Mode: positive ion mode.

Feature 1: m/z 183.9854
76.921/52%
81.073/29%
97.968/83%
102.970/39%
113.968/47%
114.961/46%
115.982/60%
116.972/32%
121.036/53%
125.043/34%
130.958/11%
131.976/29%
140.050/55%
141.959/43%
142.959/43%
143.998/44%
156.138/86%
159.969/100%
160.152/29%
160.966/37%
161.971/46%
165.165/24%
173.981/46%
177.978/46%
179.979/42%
Reads as inorganic or metal-containing ion. Confidence 0.65. Observed at 0.8 min.

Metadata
Sample origin: Homo sapiens
MS platform: maXis
Study design: Skin swabs from a single volunteer were collected at psoriasis lesions and at nearby healthy skin to compare skin metabolites. The design is a pilot observational comparison of lesional versus healthy skin, with blanks and empty swabs.
Clinical group: healthy
Material: skin swab
Method: C18 reverse phase, ESI positive, maXis
Extract: ethanol-water (1:1)
Study: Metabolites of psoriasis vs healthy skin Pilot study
